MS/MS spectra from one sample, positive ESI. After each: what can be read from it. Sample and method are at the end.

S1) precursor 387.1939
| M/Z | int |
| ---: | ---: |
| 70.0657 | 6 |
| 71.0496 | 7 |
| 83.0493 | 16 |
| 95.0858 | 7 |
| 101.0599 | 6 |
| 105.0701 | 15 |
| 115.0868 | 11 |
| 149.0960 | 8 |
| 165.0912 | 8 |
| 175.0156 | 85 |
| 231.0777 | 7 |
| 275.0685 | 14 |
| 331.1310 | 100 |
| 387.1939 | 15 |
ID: Losses from the precursor: C4H8 to 331.1310. Low-mass fragments fit 149.0960 C10H13O+, 115.0868 C5H11N2O+, 105.0701 C8H9+, 101.0599 C5H9O2+, 95.0858 C7H11+, 83.0493 C5H7O+, 71.0496 C4H7O+, 70.0657 C4H8N+. Candidate ion formulas, none certain: C24H28NaO3+, score 0.10. Observed at 241 s.

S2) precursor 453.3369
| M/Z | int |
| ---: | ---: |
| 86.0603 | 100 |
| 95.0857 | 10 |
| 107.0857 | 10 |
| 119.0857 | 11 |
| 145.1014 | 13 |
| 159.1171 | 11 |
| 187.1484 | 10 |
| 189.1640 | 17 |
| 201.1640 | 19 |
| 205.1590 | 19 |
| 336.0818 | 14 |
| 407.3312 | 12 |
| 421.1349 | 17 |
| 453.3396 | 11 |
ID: Ion formula C30H45O3+; adduct and structure open. Much of the strong signal is not assigned to this ion. Observed at 218 s.

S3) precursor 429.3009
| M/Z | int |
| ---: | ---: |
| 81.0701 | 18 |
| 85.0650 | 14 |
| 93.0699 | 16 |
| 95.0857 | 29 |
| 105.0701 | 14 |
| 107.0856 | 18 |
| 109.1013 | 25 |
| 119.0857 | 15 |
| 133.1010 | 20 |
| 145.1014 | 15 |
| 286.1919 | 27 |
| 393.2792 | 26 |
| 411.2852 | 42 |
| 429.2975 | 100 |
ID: Losses from the precursor: 2 H2O to 393.2792. Low-mass fragments fit 145.1014 C11H13+, 133.1010 C10H13+, 119.0857 C9H11+, 109.1013 C8H13+, 107.0856 C8H11+, 105.0701 C8H9+, 95.0857 C7H11+, 93.0699 C7H9+, 85.0650 C5H9O+, 81.0701 C6H9+. Observed at 226 s.

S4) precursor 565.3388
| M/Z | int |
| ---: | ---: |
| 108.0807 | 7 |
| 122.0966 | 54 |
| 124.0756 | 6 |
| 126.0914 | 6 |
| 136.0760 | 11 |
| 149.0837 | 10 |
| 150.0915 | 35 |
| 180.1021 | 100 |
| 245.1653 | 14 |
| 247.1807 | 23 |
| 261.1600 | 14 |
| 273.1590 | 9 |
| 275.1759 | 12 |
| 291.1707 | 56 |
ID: Tentative composition C32H45N4O5+. Observed at 210 s.
Peaks: 108.0807 C7H10N+; 122.0966 C8H12N+; 124.0756 C7H10NO+; 126.0914 C7H12NO+; 136.0760 C8H10NO+; 150.0915 C9H12NO+; 180.1021 C10H14NO2+; 245.1653 C15H21N2O+; 247.1807 C15H23N2O+; 261.1600 C15H21N2O2+; 275.1759 C16H23N2O2+; 291.1707 C16H23N2O3+

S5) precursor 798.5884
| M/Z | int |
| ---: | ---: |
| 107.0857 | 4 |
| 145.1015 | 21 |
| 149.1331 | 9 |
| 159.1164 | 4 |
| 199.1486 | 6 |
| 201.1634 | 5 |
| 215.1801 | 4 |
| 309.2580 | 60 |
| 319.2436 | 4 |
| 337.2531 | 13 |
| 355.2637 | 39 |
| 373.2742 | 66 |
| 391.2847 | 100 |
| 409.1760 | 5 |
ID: Tentatively 12-Ketolithocholic acid, CC(CCC(=O)O)C1CCC2C3CCC4CC(O)CCC4(C)C3CC(=O)C12C (C24H38O4, [2M+NH4]+). Another ion of the same compound would help confirm this. Observed at 240 s.
Peaks: 107.0857 C8H11+; 145.1015 C11H13+; 149.1331 C11H17+; 159.1164 C12H15+; 199.1486 C15H19+; 201.1634 C15H21+; 215.1801 C16H23+; 309.2580 C23H33+; 337.2531 C24H33O+; 355.2637 C24H35O2+; 373.2742 C24H37O3+; 391.2847 C24H39O4+

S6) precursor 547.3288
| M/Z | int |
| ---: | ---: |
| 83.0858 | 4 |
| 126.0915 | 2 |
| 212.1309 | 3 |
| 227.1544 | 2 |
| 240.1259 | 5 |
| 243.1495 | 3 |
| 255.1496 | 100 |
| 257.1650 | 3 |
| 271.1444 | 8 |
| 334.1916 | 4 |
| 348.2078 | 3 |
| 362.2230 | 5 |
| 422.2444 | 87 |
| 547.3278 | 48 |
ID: C32H43N4O4+; most likely C32H42N4O4 as [M+H]+. No structure assigned. Observed at 197 s.
Peaks: 255.1496 C16H19N2O+; 271.1444 C16H19N2O2+; 334.1916 C21H24N3O+; 362.2230 C23H28N3O+ loss of C9H15NO3; 422.2444 C25H32N3O3+ loss of C7H11NO; 547.3278 C32H43N4O4+ (precursor)

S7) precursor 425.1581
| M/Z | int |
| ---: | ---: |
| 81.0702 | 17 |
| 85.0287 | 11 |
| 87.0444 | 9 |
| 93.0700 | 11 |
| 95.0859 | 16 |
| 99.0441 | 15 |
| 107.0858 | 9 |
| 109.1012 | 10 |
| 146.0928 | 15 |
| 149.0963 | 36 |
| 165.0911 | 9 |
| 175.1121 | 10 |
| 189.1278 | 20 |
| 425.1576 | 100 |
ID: Low-mass fragments fit 149.0963 C10H13O+, 146.0928 C5H12N3O2+, 109.1012 C8H13+, 107.0858 C8H11+, 99.0441 C5H7O2+, 95.0859 C7H11+, 93.0700 C7H9+, 87.0444 C4H7O2+, 85.0287 C4H5O2+, 81.0702 C6H9+. Candidate ion formulas, none certain: C22H26NaO7+, score 0.41. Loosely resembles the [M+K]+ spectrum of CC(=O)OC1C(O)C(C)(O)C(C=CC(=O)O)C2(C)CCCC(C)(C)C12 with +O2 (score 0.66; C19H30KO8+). Observed at 204 s.

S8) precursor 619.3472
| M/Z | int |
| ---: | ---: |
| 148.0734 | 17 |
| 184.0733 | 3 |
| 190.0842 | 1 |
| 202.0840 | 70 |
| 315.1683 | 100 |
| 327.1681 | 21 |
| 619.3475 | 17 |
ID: [M+Na]+ of C33H48N4O6; a weak lead is Stercobilinogen, CCC1C(=O)NC(Cc2[nH]c(Cc3[nH]c(CC4NC(=O)C(C)C4CC)c(C)c3CCC(=O)O)c(CCC(=O)O)c2C)C1C or something close to it. Observed at 216 s.
Possible structures for C33H48N4O6 [M+Na]+ (probability): Stercobilinogen, CCC1C(=O)NC(Cc2[nH]c(Cc3[nH]c(CC4NC(=O)C(C)C4CC)c(C)c3CCC(=O)O)c(CCC(=O)O)c2C)C1C (0.45); other (0.55)
Peaks: 148.0734 C7H11NNaO+; 202.0840 C10H13NNaO2+; 315.1683 C16H24N2NaO3+; 327.1681 C17H24N2NaO3+; 619.3475 C33H48N4NaO6+ (precursor)

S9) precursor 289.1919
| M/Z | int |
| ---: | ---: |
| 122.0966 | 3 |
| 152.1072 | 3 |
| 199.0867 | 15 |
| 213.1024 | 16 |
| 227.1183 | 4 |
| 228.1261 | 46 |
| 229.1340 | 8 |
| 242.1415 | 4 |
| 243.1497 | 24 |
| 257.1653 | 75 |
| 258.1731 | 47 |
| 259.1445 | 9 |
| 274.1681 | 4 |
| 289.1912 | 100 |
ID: Tentative composition C17H25N2O2+. Observed at 201 s.
Peaks: 227.1183 C14H15N2O+ loss of C3H10O; 228.1261 C14H16N2O+•; 229.1340 C14H17N2O+ loss of C3H8O; 243.1497 C15H19N2O+ loss of C2H6O; 257.1653 C16H21N2O+ loss of CH4O; 258.1731 C16H22N2O+•; 259.1445 C15H19N2O2+ loss of C2H6; 289.1912 C17H25N2O2+ (precursor)

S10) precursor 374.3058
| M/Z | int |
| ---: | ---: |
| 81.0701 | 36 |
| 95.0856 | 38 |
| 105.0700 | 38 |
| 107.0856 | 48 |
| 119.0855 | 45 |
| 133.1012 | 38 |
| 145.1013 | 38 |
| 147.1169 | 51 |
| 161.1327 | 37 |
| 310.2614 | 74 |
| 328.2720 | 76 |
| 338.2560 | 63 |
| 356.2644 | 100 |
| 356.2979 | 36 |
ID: Low-mass fragments fit 161.1327 C12H17+, 147.1169 C11H15+, 145.1013 C11H13+, 133.1012 C10H13+, 119.0855 C9H11+, 107.0856 C8H11+, 105.0700 C8H9+, 95.0856 C7H11+, 81.0701 C6H9+. Observed at 222 s.

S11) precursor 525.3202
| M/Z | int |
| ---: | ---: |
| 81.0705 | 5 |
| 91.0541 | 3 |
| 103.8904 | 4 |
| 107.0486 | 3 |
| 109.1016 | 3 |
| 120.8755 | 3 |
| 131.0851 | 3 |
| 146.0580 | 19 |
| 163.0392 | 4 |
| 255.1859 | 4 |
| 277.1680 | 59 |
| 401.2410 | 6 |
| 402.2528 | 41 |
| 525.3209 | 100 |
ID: Low-mass fragments fit 109.1016 C8H13+, 91.0541 C7H7+, 81.0705 C6H9+. Observed at 198 s.

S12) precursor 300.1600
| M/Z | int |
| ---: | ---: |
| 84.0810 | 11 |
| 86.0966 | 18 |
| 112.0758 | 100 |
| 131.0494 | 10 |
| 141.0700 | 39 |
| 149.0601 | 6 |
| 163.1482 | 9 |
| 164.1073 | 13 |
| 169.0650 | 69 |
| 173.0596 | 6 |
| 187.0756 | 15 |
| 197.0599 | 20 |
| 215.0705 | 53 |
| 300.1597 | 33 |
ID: Tentatively O=C(C=CC=CC=Cc1ccc(O)c(O)c1)N1CCCCC1 (C18H21NO3, [M+H]+). Observed at 198 s.
Possible structures for C18H21NO3 [M+H]+ (probability): O=C(C=CC=CC=Cc1ccc(O)c(O)c1)N1CCCCC1 (0.53); other (0.47)
Peaks: 84.0810 C5H10N+; 86.0966 C5H12N+; 112.0758 C6H10NO+ loss of C12H12O2; 131.0494 C9H7O+ loss of C9H15NO2; 141.0700 C11H9+ loss of C7H13NO3; 149.0601 C9H9O2+ loss of C9H13NO; 163.1482 C12H19+ loss of C6H3NO3; 164.1073 C10H14NO+ loss of C8H8O2; 169.0650 C12H9O+ loss of C6H13NO2; 173.0596 C11H9O2+ loss of C7H13NO; 187.0756 C12H11O2+ loss of C6H11NO; 197.0599 C13H9O2+ loss of C5H13NO; 215.0705 C13H11O3+ loss of C5H11N; 300.1597 C18H22NO3+ (precursor)

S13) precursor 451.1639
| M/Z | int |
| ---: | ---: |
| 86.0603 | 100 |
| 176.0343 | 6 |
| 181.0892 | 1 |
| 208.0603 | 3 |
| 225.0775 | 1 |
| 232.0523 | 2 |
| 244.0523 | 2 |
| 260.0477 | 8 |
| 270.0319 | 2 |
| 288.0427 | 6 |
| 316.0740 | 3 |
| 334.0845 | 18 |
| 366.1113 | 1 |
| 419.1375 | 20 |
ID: C22H28ClN2O6+; most likely C22H27ClN2O6 as [M+H]+. No structure assigned. Observed at 220 s.
Possible structures for C22H27ClN2O6 [M+H]+ (probability): CCOC(=O)C1=C(COCCNC(C)=O)N=C(C)C(C(=O)OC)C1c1ccccc1Cl (in silico) (0.22); other (0.78)
Peaks: 86.0603 C4H8NO+; 176.0343 C9H6NO3+; 260.0477 C14H11ClNO2+ loss of C8H17NO4; 288.0427 C15H11ClNO3+ loss of C7H17NO3; 334.0845 C17H17ClNO4+ loss of C5H11NO2; 419.1375 C21H24ClN2O5+ loss of CH4O

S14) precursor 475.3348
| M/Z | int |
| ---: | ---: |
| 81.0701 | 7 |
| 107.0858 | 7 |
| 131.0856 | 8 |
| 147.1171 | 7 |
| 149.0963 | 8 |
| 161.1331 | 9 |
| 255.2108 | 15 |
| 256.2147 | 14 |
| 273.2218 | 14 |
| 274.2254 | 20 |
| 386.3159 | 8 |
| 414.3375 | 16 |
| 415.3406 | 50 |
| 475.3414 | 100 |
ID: Low-mass fragments fit 161.1331 C12H17+, 149.0963 C10H13O+, 147.1171 C11H15+, 131.0856 C10H11+, 107.0858 C8H11+, 81.0701 C6H9+. Observed at 211 s.

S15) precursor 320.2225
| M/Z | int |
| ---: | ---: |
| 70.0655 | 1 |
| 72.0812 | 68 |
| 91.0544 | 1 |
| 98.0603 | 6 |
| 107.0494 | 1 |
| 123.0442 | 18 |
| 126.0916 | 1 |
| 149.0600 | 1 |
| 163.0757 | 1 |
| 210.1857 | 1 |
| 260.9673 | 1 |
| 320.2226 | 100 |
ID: [M+H]+ of C19H29NO3; a weak lead is 9-(3,4-dihydroxyphenyl)-1-pyrrolidin-1-ylnonan-1-one, O=C(CCCCCCCCc1ccc(O)c(O)c1)N1CCCC1 or something close to it. Observed at 213 s.
Possible structures for C19H29NO3 [M+H]+ (probability): 9-(3,4-dihydroxyphenyl)-1-pyrrolidin-1-ylnonan-1-one, O=C(CCCCCCCCc1ccc(O)c(O)c1)N1CCCC1 (0.30); other (0.70)
Peaks: 72.0812 C4H10N+; 98.0603 C5H8NO+; 123.0442 C7H7O2+ loss of C12H23NO; 320.2226 C19H30NO3+ (precursor)

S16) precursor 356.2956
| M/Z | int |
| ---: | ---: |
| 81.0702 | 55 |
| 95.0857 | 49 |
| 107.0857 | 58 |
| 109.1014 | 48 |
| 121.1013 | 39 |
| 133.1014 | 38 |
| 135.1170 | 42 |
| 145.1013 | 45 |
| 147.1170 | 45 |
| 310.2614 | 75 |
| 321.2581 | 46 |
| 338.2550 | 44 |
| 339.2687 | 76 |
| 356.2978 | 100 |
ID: Losses from the precursor: NH3 to 339.2687, H2O + NH3 to 321.2581. Low-mass fragments fit 147.1170 C11H15+, 145.1013 C11H13+, 135.1170 C10H15+, 133.1014 C10H13+, 109.1014 C8H13+, 107.0857 C8H11+, 95.0857 C7H11+, 81.0702 C6H9+. Observed at 222 s.

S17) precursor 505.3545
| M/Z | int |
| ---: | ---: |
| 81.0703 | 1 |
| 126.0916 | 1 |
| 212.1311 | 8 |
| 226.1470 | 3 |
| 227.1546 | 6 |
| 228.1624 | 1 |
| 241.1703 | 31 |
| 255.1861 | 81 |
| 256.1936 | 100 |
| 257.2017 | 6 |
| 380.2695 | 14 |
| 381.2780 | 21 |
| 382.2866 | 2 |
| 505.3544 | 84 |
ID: Candidate ion formulas, none certain: C31H45N4O2+, score 0.19. Observed at 205 s.

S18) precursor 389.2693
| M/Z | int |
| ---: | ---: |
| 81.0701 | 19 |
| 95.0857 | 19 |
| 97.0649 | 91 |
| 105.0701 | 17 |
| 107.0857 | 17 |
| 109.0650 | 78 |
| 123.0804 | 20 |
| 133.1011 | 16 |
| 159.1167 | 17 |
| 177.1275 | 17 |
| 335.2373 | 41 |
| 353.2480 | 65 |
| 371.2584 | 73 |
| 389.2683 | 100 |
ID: [M+H]+ of C24H36O4; a weak lead is 12beta-Hydroxy-3-oxochol-4-en-24-oic Acid, CC(CCC(=O)O)C1CCC2C3CCC4=CC(=O)CCC4(C)C3CC(O)C12C or something close to it. Observed at 224 s.
Possible structures for C24H36O4 [M+H]+ (probability): 12beta-Hydroxy-3-oxochol-4-en-24-oic Acid, CC(CCC(=O)O)C1CCC2C3CCC4=CC(=O)CCC4(C)C3CC(O)C12C (0.34); 7alpha-hydroxy-3-oxochol-4-en-24-oate, CC(CCC(=O)O)C1CCC2C3C(O)CC4=CC(=O)CCC4(C)C3CCC12C (0.09); CC(CCC(=O)O)C1CCC2C3CCC4=CC(=O)CCC4(C)C3(O)CCC12C (0.06); 6beta-Hydroxy-3-oxochol-4-en-24-oic Acid, CC(CCC(=O)O)C1CCC2C3CC(O)C4=CC(=O)CCC4(C)C3CCC12C (0.06); other (0.45)
Peaks: 81.0701 C6H9+; 95.0857 C7H11+; 97.0649 C6H9O+; 105.0701 C8H9+; 107.0857 C8H11+; 109.0650 C7H9O+; 123.0804 C8H11O+; 133.1011 C10H13+; 159.1167 C12H15+; 177.1275 C12H17O+; 335.2373 C24H31O+ loss of 3 H2O; 353.2480 C24H33O2+ loss of 2 H2O; 371.2584 C24H35O3+ loss of H2O; 389.2683 C24H37O4+ (precursor)

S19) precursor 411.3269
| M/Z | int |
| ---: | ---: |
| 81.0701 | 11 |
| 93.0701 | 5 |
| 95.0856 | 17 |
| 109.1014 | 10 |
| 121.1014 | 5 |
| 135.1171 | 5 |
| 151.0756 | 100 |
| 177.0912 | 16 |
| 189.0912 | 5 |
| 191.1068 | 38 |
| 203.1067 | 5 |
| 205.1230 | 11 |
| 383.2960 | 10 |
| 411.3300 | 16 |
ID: [M+H]+ of C28H42O2; a weak lead is beta-Tocotrienol, CC(C)=CCCC(C)=CCCC(C)=CCCC1(C)CCc2c(C)c(O)cc(C)c2O1 or something close to it. Class: Prenol lipids. Observed at 228 s.
Possible structures for C28H42O2 [M+H]+ (probability): beta-Tocotrienol, CC(C)=CCCC(C)=CCCC(C)=CCCC1(C)CCc2c(C)c(O)cc(C)c2O1 (0.24); gamma-Tocotrienol, CC(C)=CCCC(C)=CCCC(C)=CCCC1(C)CCc2cc(O)c(C)c(C)c2O1 (0.22); CC(C)=CCCC(C)=CCCC(C)=CCCC1(C)CCc2c(cc(C)c(O)c2C)O1 (0.10); CC(C)=CCCC(C)=CCCC(C)=CCCC1(C)CCc2cc(C)c(C)c(O)c2O1 (0.07); CC(C)=CCCC(C)=CCCC(C)=CCCC1(C)COc2c(cc(O)c(C)c2C)C1 (0.06); other (0.31)
Peaks: 81.0701 C6H9+; 93.0701 C7H9+; 95.0856 C7H11+; 109.1014 C8H13+; 135.1171 C10H15+; 151.0756 C9H11O2+; 177.0912 C11H13O2+; 189.0912 C12H13O2+; 191.1068 C12H15O2+; 203.1067 C13H15O2+; 205.1230 C13H17O2+; 383.2960 C26H39O2+ loss of C2H4; 411.3300 C28H43O2+ (precursor)

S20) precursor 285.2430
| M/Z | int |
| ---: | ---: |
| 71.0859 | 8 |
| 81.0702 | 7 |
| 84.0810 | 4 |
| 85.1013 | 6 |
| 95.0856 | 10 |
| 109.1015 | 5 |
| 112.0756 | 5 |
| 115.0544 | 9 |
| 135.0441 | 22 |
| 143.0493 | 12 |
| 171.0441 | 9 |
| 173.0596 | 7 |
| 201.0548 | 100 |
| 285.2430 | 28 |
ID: Low-mass fragments fit 95.0856 C7H11+, 85.1013 C6H13+, 81.0702 C6H9+, 71.0859 C5H11+. Observed at 239 s.

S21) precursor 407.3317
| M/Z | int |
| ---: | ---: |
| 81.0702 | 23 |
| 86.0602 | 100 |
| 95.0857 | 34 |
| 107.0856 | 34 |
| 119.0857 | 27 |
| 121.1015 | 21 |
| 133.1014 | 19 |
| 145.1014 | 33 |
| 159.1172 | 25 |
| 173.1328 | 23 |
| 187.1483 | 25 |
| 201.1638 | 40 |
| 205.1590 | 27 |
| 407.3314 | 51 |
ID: Ion formula C29H43O+; adduct and structure open. Observed at 219 s.
Peaks: 81.0702 C6H9+; 95.0857 C7H11+; 107.0856 C8H11+; 119.0857 C9H11+; 133.1014 C10H13+; 145.1014 C11H13+; 159.1172 C12H15+; 173.1328 C13H17+; 187.1483 C14H19+; 201.1638 C15H21+; 205.1590 C14H21O+; 407.3314 C29H43O+ (precursor)

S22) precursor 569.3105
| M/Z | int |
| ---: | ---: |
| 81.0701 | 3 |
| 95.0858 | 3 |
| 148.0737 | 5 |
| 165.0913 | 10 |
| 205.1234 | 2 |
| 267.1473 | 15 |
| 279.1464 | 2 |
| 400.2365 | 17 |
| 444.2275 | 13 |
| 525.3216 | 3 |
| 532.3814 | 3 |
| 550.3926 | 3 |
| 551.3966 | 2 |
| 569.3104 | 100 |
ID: C32H42N4NaO4+; most likely C32H42N4O4 as [M+Na]+. No structure assigned. Another ion of the same compound would help confirm this. Observed at 199 s.
Peaks: 81.0701 C6H9+; 95.0858 C7H11+; 148.0737 C7H11NNaO+; 165.0913 C10H13O2+; 205.1234 C13H17O2+; 267.1473 C15H20N2NaO+; 400.2365 C24H31N3NaO+ loss of C8H11NO3; 525.3216 C31H42N4NaO2+ loss of CO2; 569.3104 C32H42N4NaO4+ (precursor)

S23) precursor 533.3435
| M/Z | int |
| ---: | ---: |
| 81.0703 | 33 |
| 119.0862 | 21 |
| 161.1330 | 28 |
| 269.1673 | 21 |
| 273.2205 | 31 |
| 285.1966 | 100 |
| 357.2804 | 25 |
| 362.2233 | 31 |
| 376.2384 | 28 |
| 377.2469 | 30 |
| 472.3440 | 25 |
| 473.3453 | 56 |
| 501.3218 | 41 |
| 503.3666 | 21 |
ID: Low-mass fragments fit 161.1330 C12H17+, 81.0703 C6H9+. Observed at 199 s.

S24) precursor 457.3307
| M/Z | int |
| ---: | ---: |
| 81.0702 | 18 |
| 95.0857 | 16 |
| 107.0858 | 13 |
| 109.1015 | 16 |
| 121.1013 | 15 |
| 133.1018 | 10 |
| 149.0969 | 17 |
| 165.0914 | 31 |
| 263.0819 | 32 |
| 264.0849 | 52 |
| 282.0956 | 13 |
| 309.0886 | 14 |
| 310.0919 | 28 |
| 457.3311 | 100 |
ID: Low-mass fragments fit 165.0914 C10H13O2+, 133.1018 C10H13+, 109.1015 C8H13+, 107.0858 C8H11+, 95.0857 C7H11+, 81.0702 C6H9+. Observed at 212 s.

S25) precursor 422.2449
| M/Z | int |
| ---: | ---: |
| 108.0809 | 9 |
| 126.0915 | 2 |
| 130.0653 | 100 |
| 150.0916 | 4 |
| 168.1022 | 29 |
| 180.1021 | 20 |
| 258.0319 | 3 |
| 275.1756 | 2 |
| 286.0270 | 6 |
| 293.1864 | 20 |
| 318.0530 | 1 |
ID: C25H32N3O3+; most likely C25H31N3O3 as [M+H]+. No structure assigned. Observed at 197 s.
Peaks: 108.0809 C7H10N+; 130.0653 C9H8N+; 168.1022 C9H14NO2+; 180.1021 C10H14NO2+; 293.1864 C16H25N2O3+ loss of C9H7N

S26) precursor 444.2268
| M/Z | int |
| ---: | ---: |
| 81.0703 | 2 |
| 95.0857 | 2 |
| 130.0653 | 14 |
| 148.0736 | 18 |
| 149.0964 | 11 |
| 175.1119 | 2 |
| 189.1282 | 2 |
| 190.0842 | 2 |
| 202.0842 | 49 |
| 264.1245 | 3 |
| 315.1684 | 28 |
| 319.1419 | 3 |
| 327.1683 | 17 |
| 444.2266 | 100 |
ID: Tentative composition C25H31N3NaO3+. Observed at 197 s.
Peaks: 95.0857 C7H11+; 130.0653 C9H8N+; 148.0736 C7H11NNaO+; 149.0964 C10H13O+; 189.1282 C13H17O+; 190.0842 C9H13NNaO2+; 202.0842 C10H13NNaO2+; 315.1684 C16H24N2NaO3+ loss of C9H7N; 319.1419 C18H20N2NaO2+ loss of C7H11NO; 327.1683 C17H24N2NaO3+ loss of C8H7N; 444.2266 C25H31N3NaO3+ (precursor)

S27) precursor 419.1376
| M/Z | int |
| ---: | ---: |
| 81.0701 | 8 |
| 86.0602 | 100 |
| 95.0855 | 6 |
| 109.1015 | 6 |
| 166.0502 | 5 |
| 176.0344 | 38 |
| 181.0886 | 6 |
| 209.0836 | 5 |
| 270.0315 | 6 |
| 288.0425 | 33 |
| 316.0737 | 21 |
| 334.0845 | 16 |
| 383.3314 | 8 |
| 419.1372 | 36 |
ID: C21H24ClN2O5+; most likely C21H23ClN2O5 as [M+H]+. No structure assigned. Observed at 220 s.
Peaks: 81.0701 C6H9+; 86.0602 C4H8NO+; 95.0855 C7H11+; 109.1015 C8H13+; 166.0502 C8H8NO3+; 176.0344 C9H6NO3+; 209.0836 C11H14ClN2+; 270.0315 C15H9ClNO2+ loss of C6H15NO3; 288.0425 C15H11ClNO3+ loss of C6H13NO2; 316.0737 C17H15ClNO3+ loss of C4H9NO2; 334.0845 C17H17ClNO4+ loss of C4H7NO; 419.1372 C21H24ClN2O5+ (precursor)

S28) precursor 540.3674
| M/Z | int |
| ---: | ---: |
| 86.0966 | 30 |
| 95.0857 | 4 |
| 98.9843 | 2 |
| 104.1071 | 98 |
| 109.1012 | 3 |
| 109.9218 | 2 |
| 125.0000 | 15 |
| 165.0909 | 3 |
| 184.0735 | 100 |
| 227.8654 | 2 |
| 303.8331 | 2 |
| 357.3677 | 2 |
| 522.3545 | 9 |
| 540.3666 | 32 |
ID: C26H55NO8P+; most likely C26H54NO8P as [M+H]+. No structure assigned. Class: Glycerophospholipids. Observed at 222 s.
Peaks: 86.0966 C5H12N+; 104.1071 C5H14NO+; 125.0000 C2H6O4P+; 184.0735 C5H15NO4P+; 522.3545 C26H53NO7P+ loss of H2O; 540.3666 C26H55NO8P+ (precursor)

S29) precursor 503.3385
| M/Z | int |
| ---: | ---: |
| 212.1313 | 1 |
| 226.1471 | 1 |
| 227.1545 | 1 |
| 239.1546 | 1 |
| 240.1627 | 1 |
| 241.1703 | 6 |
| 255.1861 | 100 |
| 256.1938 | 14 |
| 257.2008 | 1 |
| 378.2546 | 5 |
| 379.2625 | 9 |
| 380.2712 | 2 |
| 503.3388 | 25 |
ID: Candidate ion formulas, none certain: C31H43N4O2+, score 0.11. Observed at 197 s.

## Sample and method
The study covers: Homo sapiens, Solanum lycopersicum
Instrument: Q Exactive
Study design: Benchmark dataset of mixtures of four extracts (human serum reference material, two human fecal samples, tomato seedling) combined at defined ratios. Runs were acquired on a Q Exactive under three chromatographic conditions to test ordination methods on gradients of sample proportions.
Run details: group: mixture percent fecal 1_fecal 2_tomato_serum: 0_50_0_50; method: C18-RTshift chromatography, positive mode, Q Exactive; extract: 70/30 methanol/water, SPE; material: mixture of extracts
Study: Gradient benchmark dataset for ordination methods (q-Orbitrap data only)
